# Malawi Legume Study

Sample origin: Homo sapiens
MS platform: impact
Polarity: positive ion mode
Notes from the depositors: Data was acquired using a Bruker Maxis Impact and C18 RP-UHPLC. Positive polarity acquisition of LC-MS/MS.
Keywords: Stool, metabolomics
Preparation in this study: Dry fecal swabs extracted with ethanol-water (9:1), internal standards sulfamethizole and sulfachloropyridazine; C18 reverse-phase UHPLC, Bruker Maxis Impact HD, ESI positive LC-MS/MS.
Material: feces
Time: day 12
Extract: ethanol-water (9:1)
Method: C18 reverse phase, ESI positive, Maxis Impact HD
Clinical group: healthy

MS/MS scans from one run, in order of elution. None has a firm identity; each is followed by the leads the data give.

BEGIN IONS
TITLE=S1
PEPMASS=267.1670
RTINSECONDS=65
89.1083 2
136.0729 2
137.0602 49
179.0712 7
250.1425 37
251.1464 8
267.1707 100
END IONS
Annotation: Formula candidates: C9H23N4O5+ 0.13. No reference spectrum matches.

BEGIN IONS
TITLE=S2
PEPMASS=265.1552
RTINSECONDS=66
91.0518 6 C2H7N2O2+
114.9260 7
117.0332 11 C8H5O+
124.0895 7
137.0603 100 C8H9O2+
138.0617 6
145.0213 12
177.0560 16 C10H9O3+
178.0618 7
179.0692 10
208.9097 6
224.9973 8
230.9853 8
243.9141 6
248.1281 6 C14H18NO3+
250.1461 78
252.9503 6
265.1563 10 precursor
END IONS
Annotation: Tentatively Feruloylputrescine, COc1cc(C=CC(=O)NCCCCN)ccc1O or a related isomer (C14H20N2O3, [M+H]+). This scan alone may not settle the call.
Possible structures for C14H20N2O3 [M+H]+ (probability): Feruloylputrescine, COc1cc(C=CC(=O)NCCCCN)ccc1O: 40%; COc1ccc(C=CC(=O)NCCCCN)cc1O: 17%; something else: 43%

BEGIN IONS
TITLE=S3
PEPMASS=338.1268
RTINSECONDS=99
107.0506 22 C7H7O+
113.0673 4
130.0669 16 C9H8N+
131.0705 5
171.1485 8
206.1173 100 C12H16NO2+
206.9636 4
207.1251 23 C12H17NO2+•
236.0388 5
247.0215 7
249.0726 4
256.0489 4
279.1873 4
282.0294 9
284.0327 4
318.2150 6
319.2013 6
336.2299 95
END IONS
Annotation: C16H20NO7+; most likely C16H19NO7 as [M+H]+. No structure assigned. This scan alone may not settle the call.
Possible structures for C16H19NO7 [M+H]+ (probability): 1-DL-(Indole-3-acetyl)-myo-inositol, O=C(Cc1c[nH]c2ccccc12)OC1C(O)C(O)C(O)C(O)C1O: 21%; Iaa-glucose, O=C(Cc1c[nH]c2ccccc12)OC1OC(CO)C(O)C(O)C1O: 12%; something else: 67%

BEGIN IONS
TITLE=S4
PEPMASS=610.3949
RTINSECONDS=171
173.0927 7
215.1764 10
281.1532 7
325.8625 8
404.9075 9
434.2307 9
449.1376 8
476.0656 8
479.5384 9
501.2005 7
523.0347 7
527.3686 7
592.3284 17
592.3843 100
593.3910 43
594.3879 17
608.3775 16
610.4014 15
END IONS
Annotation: Best ion formula, uncertain: C33H56NO9+. This scan alone may not settle the call.

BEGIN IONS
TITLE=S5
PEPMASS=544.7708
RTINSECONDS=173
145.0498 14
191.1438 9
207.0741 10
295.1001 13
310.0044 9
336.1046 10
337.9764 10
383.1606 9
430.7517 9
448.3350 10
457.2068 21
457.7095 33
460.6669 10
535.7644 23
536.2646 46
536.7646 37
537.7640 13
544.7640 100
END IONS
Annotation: Formula: undetermined. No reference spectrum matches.

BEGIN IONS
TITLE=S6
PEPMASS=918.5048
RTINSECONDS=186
140.1064 2
162.1283 6 C11H16N+
166.1218 2
180.1422 1
255.2097 1
378.3117 1
396.3239 2
414.3402 1 C27H44NO2+
432.3430 1
576.3937 1 C33H54NO7+
882.4851 3 C45H72NO16+
883.4759 1 C45H71O17+
900.4947 12 C45H74NO17+
901.4979 7
902.4903 2 C45H74O18+•
903.5088 1
916.4976 1
918.5050 100 precursor
END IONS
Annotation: Best ion formula, uncertain: C45H76NO18+.

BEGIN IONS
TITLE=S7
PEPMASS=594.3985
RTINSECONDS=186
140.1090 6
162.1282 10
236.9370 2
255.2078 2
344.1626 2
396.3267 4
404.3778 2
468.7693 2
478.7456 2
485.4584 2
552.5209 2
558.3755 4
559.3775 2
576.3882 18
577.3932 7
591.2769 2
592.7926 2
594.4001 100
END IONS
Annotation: Best ion formula, uncertain: C33H56NO8+. This scan alone may not settle the call.

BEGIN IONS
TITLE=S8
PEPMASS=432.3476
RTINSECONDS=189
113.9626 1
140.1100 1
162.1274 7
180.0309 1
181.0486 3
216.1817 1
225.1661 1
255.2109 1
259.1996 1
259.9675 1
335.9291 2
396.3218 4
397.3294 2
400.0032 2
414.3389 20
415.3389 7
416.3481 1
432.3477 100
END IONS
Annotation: Best ion formula, uncertain: C27H46NO3+. This scan alone may not settle the call.

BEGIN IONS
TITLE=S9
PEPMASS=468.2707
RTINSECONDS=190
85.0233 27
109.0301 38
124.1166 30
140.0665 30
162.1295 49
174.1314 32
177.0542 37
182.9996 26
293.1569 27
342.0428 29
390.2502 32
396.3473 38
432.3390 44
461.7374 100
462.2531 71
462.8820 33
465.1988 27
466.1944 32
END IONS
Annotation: By mass alone: 162.1295 C11H16N+, 109.0301 C6H5O2+. Formula: undetermined. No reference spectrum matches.

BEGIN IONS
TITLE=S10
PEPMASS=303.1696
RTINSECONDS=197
105.0614 7
117.0715 8 C9H9+
124.0759 11 C7H10NO+
140.0710 8 C7H10NO2+
180.0748 7
180.1022 100 C10H14NO2+
181.1022 9 C14H13+
183.9042 8
192.0641 7 C8H11NNaO3+
192.9918 8
212.9775 7
219.1026 8 C13H15O3+
257.1268 11 C13H18N2NaO2+
270.9787 8
285.1255 10
285.2426 7
287.1322 8
303.1700 47 precursor
END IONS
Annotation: Best ion formula, uncertain: C15H24N2NaO3+.

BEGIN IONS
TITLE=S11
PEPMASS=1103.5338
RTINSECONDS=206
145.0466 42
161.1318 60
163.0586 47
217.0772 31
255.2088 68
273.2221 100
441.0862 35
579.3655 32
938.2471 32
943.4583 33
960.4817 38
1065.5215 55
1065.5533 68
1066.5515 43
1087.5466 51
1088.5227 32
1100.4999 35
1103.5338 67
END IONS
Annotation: Formula: undetermined. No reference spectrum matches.

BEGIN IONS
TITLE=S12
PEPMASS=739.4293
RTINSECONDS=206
85.0261 7
91.0399 13 C3H7O3+
97.0660 6 C6H9O+
145.0508 10 C6H9O4+
147.1193 7
161.1340 31 C12H17+
167.1017 7
253.1982 7 C19H25+
255.2128 100 C19H27+
256.2136 14
257.2233 9
273.2249 15 C19H29O+
435.2759 59 C25H39O6+
436.2798 12
579.3920 29 C33H55O8+
580.3922 16
644.0273 7
739.4388 6 precursor
END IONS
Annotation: Best ion formula, uncertain: C39H63O13+. Class: Steroids and steroid derivatives.

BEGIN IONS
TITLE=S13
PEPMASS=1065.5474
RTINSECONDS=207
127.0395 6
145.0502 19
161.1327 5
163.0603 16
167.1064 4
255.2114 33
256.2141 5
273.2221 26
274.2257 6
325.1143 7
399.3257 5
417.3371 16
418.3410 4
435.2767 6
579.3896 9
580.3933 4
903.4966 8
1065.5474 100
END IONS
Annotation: Best ion formula, uncertain: C51H83O23+. What was isolated is the M+2 isotope of that ion.

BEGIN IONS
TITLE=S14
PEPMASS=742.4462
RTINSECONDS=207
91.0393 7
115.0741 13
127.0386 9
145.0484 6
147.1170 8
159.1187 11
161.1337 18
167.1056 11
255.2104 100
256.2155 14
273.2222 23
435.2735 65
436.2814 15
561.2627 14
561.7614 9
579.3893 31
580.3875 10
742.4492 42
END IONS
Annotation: By mass alone: 161.1337 C12H17+, 159.1187 C12H15+, 91.0393 C3H7O3+. Formula: undetermined. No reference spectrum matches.

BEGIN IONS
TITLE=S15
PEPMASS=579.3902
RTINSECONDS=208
85.0276 19
115.0741 6
147.1167 6 C11H15+
159.1133 6
161.1322 20 C12H17+
162.1389 8
173.1335 6 C13H17+
255.1762 5 C18H23O+
255.2150 21
256.2162 13
273.1690 5
273.2228 100 C19H29O+
274.2286 23
417.3396 43 C27H45O3+
479.2124 9
540.2275 4
577.3711 7
579.3885 73 precursor
END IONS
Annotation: Best ion formula, uncertain: C33H55O8+. This scan alone may not settle the call.
Possible structures (probability): Asparagoside B, CC(CCC1(O)OC2CC3C4CCC5CC(O)CCC5(C)C4CCC3(C)C2C1C)COC1OC(CO)C(O)C(O)C1O as [M+H-H2O]+: 11%; CC1CCC2(OC1)OC1CC3C4CCC5CC(OC(O)C(O)=C(O)C(O)CCO)CCC5(C)C4CCC3(C)C1C2C as [M+H]+: 7%; Timosaponin a1, CC1CCC2(OC1)OC1CC3C4CCC5CC(OC6OC(CO)C(O)C(O)C6O)CCC5(C)C4CCC3(C)C1C2C as [M+H]+: 7%; CC(CCC1(O)OC2CC3C4CC=C5CCCCC5(C)C4CCC3(C)C2C1C)COC1OC(CO)C(O)C(O)C1O as [M+H]+: 6%; something else: 69%

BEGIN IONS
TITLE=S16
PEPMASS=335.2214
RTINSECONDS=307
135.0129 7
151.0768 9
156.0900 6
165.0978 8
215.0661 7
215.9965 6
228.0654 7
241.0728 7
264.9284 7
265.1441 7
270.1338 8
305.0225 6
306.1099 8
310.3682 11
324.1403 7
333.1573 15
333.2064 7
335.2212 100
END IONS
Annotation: Best ion formula, uncertain: C18H32NaO4+. This scan alone may not settle the call.

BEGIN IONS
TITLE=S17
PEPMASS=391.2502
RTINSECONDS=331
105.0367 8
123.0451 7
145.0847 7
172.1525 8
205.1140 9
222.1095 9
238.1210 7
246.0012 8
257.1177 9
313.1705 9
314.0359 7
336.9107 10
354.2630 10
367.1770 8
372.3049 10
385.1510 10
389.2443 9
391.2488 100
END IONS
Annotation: Best ion formula, uncertain: C23H35O5+.

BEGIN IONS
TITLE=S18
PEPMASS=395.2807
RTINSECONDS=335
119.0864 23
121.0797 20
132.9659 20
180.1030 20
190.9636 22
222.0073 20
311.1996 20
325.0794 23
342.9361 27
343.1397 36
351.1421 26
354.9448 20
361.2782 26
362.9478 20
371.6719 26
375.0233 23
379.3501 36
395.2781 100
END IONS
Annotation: Best ion formula, uncertain: C21H40NaO5+. Another ion of the same compound would help confirm this. Some main peaks are unassigned, so the spectrum may be mixed.

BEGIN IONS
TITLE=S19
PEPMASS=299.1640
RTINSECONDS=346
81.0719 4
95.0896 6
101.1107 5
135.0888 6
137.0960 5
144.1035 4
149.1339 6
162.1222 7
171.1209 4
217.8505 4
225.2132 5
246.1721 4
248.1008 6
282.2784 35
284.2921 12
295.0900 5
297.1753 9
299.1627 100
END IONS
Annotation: By mass alone: 149.1339 C11H17+, 144.1035 C7H14NO2+. Formula: undetermined. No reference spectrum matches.

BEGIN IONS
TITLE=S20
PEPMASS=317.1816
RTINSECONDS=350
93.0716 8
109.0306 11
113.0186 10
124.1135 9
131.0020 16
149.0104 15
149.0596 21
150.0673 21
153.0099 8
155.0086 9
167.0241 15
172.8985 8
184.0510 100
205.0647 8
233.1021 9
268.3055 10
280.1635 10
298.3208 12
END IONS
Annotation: By mass alone: 124.1135 C8H14N+, 93.0716 C7H9+. Formula: undetermined. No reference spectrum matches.

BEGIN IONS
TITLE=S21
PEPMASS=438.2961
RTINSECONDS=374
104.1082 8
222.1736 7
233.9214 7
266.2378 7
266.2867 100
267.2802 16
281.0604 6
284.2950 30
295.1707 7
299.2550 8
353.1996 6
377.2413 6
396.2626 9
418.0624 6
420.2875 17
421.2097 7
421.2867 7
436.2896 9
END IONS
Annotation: Losses from the precursor: H2O to 420.2875. By mass alone: 104.1082 C5H14NO+. Formula candidates: C23H40N3O5+ 0.12. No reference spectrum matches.

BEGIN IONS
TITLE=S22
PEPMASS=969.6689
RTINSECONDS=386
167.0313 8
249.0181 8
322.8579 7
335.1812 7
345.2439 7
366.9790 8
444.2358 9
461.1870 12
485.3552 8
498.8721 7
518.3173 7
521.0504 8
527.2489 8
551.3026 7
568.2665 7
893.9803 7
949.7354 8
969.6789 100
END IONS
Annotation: Best ion formula, uncertain: C48H98NaO17+. Another ion of the same compound would help confirm this.

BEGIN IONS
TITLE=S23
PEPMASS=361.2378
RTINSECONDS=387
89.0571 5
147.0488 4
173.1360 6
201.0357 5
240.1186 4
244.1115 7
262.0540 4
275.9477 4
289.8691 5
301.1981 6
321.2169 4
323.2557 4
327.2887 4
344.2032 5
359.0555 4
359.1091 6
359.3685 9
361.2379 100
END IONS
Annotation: Best ion formula, uncertain: C22H33O4+. This scan alone may not settle the call.

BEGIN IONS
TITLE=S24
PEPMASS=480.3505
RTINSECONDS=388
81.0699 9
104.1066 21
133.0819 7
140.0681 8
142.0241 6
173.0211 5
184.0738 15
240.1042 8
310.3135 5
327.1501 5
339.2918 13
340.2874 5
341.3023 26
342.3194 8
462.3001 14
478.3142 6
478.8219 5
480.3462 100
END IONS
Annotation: Ion formula C24H51NO6P+; adduct and structure open. This scan alone may not settle the call.

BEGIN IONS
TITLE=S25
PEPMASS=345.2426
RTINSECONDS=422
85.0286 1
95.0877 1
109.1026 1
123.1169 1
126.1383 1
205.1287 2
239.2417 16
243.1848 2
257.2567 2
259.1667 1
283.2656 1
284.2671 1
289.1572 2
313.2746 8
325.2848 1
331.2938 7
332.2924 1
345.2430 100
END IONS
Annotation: Ion formula C20H34NaO3+; adduct and structure open. Another ion of the same compound would help confirm this.
